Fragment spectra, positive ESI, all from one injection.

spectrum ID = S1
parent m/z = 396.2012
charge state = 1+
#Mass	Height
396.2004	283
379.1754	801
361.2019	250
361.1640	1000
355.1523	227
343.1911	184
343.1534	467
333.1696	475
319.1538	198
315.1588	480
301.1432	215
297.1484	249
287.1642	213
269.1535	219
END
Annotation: Likely formula C20H26O7 ([M+NH4]+, ion C20H30NO7+). (p = 0.94). Elutes at 6.6 min.
Fragment ions: 269.1535 C18H21O2+ | 287.1642 C18H23O3+ | 297.1484 C19H21O3+ | 301.1432 C18H21O4+ | 315.1588 C19H23O4+ | 319.1538 C18H23O5+ | 333.1696 C19H25O5+ | 379.1754 C20H27O7+ | 396.2004 C20H30NO7+ precursor

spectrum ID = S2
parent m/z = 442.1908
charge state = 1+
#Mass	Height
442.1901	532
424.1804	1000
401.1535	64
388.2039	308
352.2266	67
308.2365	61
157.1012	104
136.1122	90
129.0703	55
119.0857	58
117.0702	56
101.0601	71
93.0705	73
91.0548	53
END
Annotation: Candidate ion formulas, none certain: C23H34Cl2NO3+ (85% of fragment height). Mass differences fit H2O to 424.1804. Small ions: 157.1012 C12H13+, 136.1122 C9H14N+, 129.0703 C10H9+, 119.0857 C9H11+, 117.0702 C9H9+, 101.0601 C5H9O2+, 93.0705 C7H9+, 91.0548 C7H7+. Elutes at 6.7 min.

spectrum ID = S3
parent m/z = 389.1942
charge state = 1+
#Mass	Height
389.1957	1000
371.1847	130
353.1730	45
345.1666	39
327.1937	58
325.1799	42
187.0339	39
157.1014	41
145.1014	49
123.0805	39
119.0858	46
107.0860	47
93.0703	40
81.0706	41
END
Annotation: Ion formula probably C22H29O6+. This scan alone may not settle the call. (p = 0.89). Elutes at 6.8 min.
Fragment ions: 81.0706 C6H9+ | 93.0703 C7H9+ | 107.0860 C8H11+ | 119.0858 C9H11+ | 123.0805 C8H11O+ | 145.1014 C11H13+ | 157.1014 C12H13+ | 325.1799 C21H25O3+ | 389.1957 C22H29O6+ precursor

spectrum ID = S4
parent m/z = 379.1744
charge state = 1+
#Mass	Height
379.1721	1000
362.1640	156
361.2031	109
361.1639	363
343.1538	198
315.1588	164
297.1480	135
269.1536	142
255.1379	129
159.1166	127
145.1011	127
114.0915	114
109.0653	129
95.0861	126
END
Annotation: Mass differences fit H2O to 361.1639, 2 H2O to 343.1538, CH2O2 + H2O to 315.1588. Small ions: 145.1011 C11H13+, 114.0915 C6H12NO+, 109.0653 C7H9O+, 95.0861 C7H11+. Elutes at 6.4 min.

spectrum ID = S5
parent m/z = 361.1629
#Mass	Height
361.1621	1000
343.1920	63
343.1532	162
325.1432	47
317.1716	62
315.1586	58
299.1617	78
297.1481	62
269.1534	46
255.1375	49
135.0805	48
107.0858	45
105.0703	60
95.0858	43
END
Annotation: Mass differences fit H2O to 343.1532, 2 H2O to 325.1432, CH2O2 to 315.1586, CH2O2 + H2O to 297.1481. Small ions: 135.0805 C9H11O+, 107.0858 C8H11+, 105.0703 C8H9+, 95.0858 C7H11+. Elutes at 6.6 min.

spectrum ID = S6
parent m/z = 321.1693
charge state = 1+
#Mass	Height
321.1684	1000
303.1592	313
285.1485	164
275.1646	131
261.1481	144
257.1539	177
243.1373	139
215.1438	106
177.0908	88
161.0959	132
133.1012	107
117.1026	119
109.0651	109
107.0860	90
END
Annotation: Likely formula C18H24O5 ([M+H]+, ion C18H25O5+). (p = 0.88). Elutes at 6.5 min.
Fragment ions: 107.0860 C8H11+ | 109.0651 C7H9O+ | 133.1012 C10H13+ | 161.0959 C11H13O+ | 177.0908 C11H13O2+ | 215.1438 C15H19O+ | 257.1539 C17H21O2+ | 261.1481 C16H21O3+ | 275.1646 C17H23O3+ | 285.1485 C18H21O3+ | 303.1592 C18H23O4+ | 321.1684 C18H25O5+ precursor

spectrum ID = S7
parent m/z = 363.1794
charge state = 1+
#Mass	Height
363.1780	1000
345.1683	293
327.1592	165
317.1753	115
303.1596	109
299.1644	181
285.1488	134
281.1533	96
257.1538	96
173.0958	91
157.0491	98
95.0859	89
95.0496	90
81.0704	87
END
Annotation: Mass differences fit 2 H2O to 327.1592, CH2O2 to 317.1753, C2H4O2 to 303.1596, CH2O2 + H2O to 299.1644. Small ions: 95.0859 C7H11+, 95.0496 C6H7O+, 81.0704 C6H9+. Elutes at 6.9 min.

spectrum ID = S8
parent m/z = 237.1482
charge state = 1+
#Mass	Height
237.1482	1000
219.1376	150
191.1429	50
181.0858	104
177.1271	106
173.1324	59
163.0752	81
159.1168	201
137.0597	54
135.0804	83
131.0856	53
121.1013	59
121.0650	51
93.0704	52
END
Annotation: Likely formula C14H20O3 ([M+H]+, ion C14H21O3+). (p = 0.90). Elutes at 6.7 min.
Fragment ions: 93.0704 C7H9+ | 121.0650 C8H9O+ | 121.1013 C9H13+ | 131.0856 C10H11+ | 135.0804 C9H11O+ | 137.0597 C8H9O2+ | 159.1168 C12H15+ | 163.0752 C10H11O2+ | 173.1324 C13H17+ | 177.1271 C12H17O+ | 181.0858 C10H13O3+ | 191.1429 C13H19O+ | 219.1376 C14H19O2+ | 237.1482 C14H21O3+ precursor

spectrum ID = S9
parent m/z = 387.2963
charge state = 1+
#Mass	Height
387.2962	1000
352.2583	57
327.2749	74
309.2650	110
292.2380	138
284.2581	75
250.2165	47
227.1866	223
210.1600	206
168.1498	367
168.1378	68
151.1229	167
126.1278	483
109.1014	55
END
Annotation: Candidate ion formulas, none certain: C19H39N4O4+ (89% of fragment height). Top candidate: [M+H]+ of C19H38N4O4. Assuming C19H39N4O4+: fragments: 309.2650 C17H33N4O+, 292.2380 C17H30N3O+, 284.2581 C17H34NO2+, 250.2165 C16H28NO+, 227.1866 C11H23N4O+, 210.1600 C11H20N3O+, 168.1498 C9H18N3+, 168.1378 C10H18NO+, 151.1229 C9H15N2+, 126.1278 C8H16N+, 109.1014 C8H13+. Elutes at 6.7 min.

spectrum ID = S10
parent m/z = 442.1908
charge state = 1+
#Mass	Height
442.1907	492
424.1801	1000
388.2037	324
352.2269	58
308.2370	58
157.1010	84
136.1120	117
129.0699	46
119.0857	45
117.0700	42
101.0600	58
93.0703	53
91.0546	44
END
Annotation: Candidate ion formulas, none certain: C23H34Cl2NO3+ (89% of fragment height). Small ions: 157.1010 C12H13+, 136.1120 C9H14N+, 101.0600 C5H9O2+, 93.0703 C7H9+. Elutes at 6.6 min.

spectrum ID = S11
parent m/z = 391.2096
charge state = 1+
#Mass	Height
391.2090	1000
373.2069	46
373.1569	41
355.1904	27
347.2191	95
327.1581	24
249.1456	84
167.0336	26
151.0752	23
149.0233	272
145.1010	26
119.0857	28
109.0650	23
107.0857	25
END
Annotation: Ion formula probably C20H32NaO6+. (p = 0.59). Elutes at 6.6 min.
Fragment ions: 107.0857 C8H11+ | 109.0650 C7H9O+ | 119.0857 C9H11+ | 145.1010 C11H13+ | 149.0233 C8H5O3+ | 151.0752 C9H11O2+ | 167.0336 C8H7O4+ | 347.2191 C19H32NaO4+ | 391.2090 C20H32NaO6+ precursor

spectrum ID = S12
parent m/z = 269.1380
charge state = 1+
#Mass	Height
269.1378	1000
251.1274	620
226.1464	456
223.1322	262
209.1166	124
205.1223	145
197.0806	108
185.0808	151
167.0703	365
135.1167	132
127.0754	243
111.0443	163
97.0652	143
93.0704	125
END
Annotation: Likely formula C14H20O5 ([M+H]+, ion C14H21O5+). (p = 0.83). Elutes at 6.6 min.
Fragment ions: 93.0704 C7H9+ | 97.0652 C6H9O+ | 111.0443 C6H7O2+ | 127.0754 C7H11O2+ | 135.1167 C10H15+ | 167.0703 C9H11O3+ | 185.0808 C9H13O4+ | 197.0806 C10H13O4+ | 205.1223 C13H17O2+ | 251.1274 C14H19O4+ | 269.1378 C14H21O5+ precursor

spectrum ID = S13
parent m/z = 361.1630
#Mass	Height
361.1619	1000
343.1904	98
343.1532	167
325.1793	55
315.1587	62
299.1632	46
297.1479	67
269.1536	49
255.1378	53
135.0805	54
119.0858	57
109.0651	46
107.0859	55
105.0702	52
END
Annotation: Mass differences fit H2O to 343.1532, CH2O2 to 315.1587, CH2O2 + H2O to 297.1479. Small ions: 135.0805 C9H11O+, 119.0858 C9H11+, 109.0651 C7H9O+, 107.0859 C8H11+, 105.0702 C8H9+. Elutes at 6.7 min.

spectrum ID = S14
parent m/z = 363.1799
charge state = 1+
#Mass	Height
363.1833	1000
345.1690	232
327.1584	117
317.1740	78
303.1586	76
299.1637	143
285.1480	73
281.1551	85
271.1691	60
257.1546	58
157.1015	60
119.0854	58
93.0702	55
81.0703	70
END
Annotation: Mass differences fit C2H4O2 to 303.1586, CH2O2 + H2O to 299.1637. Small ions: 157.1015 C12H13+, 119.0854 C9H11+, 93.0702 C7H9+, 81.0703 C6H9+. Elutes at 6.6 min.

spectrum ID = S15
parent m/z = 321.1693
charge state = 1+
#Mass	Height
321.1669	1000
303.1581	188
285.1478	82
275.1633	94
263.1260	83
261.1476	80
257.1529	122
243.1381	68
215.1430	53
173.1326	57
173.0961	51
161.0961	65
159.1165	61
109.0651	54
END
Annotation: Mass differences fit CH2O2 + H2O to 257.1529, C6H10O5 to 159.1165. Small ions: 173.1326 C13H17+, 109.0651 C7H9O+. Elutes at 6.6 min.

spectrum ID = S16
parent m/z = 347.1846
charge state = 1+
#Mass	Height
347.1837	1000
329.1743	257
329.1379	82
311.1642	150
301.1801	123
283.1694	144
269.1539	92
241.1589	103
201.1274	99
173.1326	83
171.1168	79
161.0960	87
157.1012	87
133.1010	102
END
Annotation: Mass differences fit H2O to 329.1743, 2 H2O to 311.1642, CH2O2 to 301.1801, CH2O2 + H2O to 283.1694. Small ions: 173.1326 C13H17+, 171.1168 C13H15+, 161.0960 C11H13O+, 157.1012 C12H13+, 133.1010 C10H13+. Elutes at 6.7 min.

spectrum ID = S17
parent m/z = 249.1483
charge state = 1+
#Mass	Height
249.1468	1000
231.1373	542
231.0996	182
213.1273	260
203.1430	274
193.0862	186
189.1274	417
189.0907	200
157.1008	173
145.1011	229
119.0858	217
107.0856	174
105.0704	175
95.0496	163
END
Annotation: Mass differences fit H2O to 231.1373, 2 H2O to 213.1273, CH2O2 to 203.1430, C2H4O2 to 189.1274. Small ions: 145.1011 C11H13+, 119.0858 C9H11+, 107.0856 C8H11+, 105.0704 C8H9+, 95.0496 C6H7O+. Elutes at 6.9 min.

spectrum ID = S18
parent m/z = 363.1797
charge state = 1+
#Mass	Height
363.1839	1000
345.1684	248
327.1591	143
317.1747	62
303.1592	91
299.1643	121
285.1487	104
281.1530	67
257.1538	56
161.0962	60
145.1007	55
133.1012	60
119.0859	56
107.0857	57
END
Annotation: Mass differences fit 2 H2O to 327.1591, CH2O2 to 317.1747, C2H4O2 to 303.1592, CH2O2 + H2O to 299.1643. Small ions: 133.1012 C10H13+, 119.0859 C9H11+, 107.0857 C8H11+. Elutes at 6.7 min.

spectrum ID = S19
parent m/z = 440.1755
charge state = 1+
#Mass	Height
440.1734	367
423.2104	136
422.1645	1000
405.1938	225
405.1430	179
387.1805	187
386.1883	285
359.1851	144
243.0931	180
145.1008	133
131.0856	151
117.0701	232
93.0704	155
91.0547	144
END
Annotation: Small ions: 131.0856 C10H11+, 117.0701 C9H9+, 93.0704 C7H9+, 91.0547 C7H7+. Elutes at 6.5 min.

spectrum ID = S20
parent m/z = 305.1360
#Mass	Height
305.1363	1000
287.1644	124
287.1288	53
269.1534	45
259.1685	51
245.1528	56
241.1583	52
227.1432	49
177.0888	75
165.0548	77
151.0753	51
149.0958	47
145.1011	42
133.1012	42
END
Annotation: Likely formula C15H22O5 ([M+Na]+, ion C15H22NaO5+). This scan alone may not settle the call. (p = 0.73). Elutes at 6.6 min.
Fragment ions: 133.1012 C10H13+ | 145.1011 C11H13+ | 149.0958 C10H13O+ | 151.0753 C9H11O2+ | 165.0548 C9H9O3+ | 177.0888 C9H14NaO2+ | 305.1363 C15H22NaO5+ precursor

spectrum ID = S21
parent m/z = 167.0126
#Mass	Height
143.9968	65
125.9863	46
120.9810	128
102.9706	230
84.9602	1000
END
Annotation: Likely inorganic or metal-containing ion. (p = 0.80). Elutes at 6.7 min.

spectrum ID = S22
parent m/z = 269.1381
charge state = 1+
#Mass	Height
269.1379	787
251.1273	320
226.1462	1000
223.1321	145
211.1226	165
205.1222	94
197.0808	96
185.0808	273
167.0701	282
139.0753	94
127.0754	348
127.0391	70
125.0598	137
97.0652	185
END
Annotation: Mass differences fit H2O to 251.1273, CH2O2 to 223.1321. Small ions: 127.0754 C7H11O2+, 127.0391 C6H7O3+, 125.0598 C7H9O2+, 97.0652 C6H9O+. Elutes at 6.7 min.

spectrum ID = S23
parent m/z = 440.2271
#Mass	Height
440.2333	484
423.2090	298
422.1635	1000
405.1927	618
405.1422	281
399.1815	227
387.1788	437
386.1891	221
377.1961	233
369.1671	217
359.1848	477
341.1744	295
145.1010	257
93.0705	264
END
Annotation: Likely formula C22H30O8 ([M+NH4]+, ion C22H34NO8+). (p = 0.88). Elutes at 6.7 min.
Fragment ions: 93.0705 C7H9+ | 145.1010 C11H13+ | 341.1744 C21H25O4+ | 359.1848 C21H27O5+ | 377.1961 C21H29O6+ | 405.1927 C22H29O7+ | 440.2333 C22H34NO8+ precursor

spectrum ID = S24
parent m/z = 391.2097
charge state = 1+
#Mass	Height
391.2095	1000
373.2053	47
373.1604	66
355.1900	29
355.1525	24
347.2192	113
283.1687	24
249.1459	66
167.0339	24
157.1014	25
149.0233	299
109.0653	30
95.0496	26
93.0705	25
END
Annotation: Ion formula probably C20H32NaO6+. (p = 0.59). Elutes at 6.7 min.
Fragment ions: 93.0705 C7H9+ | 95.0496 C6H7O+ | 109.0653 C7H9O+ | 149.0233 C8H5O3+ | 157.1014 C12H13+ | 167.0339 C8H7O4+ | 249.1459 C13H22NaO3+ | 347.2192 C19H32NaO4+ | 391.2095 C20H32NaO6+ precursor

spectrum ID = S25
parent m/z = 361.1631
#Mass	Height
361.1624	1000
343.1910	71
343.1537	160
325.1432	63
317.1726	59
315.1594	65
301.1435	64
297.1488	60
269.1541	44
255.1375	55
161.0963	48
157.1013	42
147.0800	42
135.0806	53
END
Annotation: Ion formula probably C18H26NaO6+. (p = 0.72). Elutes at 6.5 min.
Fragment ions: 135.0806 C9H11O+ | 147.0800 C10H11O+ | 157.1013 C12H13+ | 161.0963 C11H13O+ | 269.1541 C18H21O2+ | 301.1435 C18H21O4+ | 317.1726 C17H26NaO4+ | 361.1624 C18H26NaO6+ precursor

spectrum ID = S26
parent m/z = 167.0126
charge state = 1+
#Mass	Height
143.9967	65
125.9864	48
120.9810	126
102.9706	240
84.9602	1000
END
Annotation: Likely inorganic or metal-containing ion. (p = 0.80). Elutes at 6.8 min.

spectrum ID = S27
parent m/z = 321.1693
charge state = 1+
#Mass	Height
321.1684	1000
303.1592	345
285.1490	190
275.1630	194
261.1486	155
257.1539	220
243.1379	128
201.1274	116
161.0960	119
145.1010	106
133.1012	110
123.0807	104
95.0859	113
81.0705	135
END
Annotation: Mass differences fit H2O to 303.1592, 2 H2O to 285.1490, C2H4O2 to 261.1486, CH2O2 + H2O to 257.1539. Small ions: 161.0960 C11H13O+, 145.1010 C11H13+, 133.1012 C10H13+, 123.0807 C8H11O+, 95.0859 C7H11+, 81.0705 C6H9+. Elutes at 6.8 min.

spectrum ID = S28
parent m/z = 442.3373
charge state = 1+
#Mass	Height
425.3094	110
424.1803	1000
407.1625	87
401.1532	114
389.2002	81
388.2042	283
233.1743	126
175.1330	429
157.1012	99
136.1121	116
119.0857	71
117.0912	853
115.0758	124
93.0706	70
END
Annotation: Ion formula probably C21H48NO8+. Likely class: Organooxygen compounds. (p = 0.70). Elutes at 6.8 min.
Fragment ions: 93.0706 C7H9+ | 115.0758 C6H11O2+ | 117.0912 C6H13O2+ | 119.0857 C9H11+ | 157.1012 C12H13+ | 175.1330 C9H19O3+ | 233.1743 C12H25O4+

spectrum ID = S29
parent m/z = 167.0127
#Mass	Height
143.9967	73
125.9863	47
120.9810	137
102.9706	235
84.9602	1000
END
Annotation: Likely inorganic or metal-containing ion. (p = 0.80). Elutes at 6.5 min.

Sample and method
Source given for the study: environmental samples
Mass spectrometer: Q Exactive
Preparation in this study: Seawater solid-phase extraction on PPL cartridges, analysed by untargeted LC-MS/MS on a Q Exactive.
Extract: PPL solid-phase extraction
Material: coastal sea water DOM
Dataset: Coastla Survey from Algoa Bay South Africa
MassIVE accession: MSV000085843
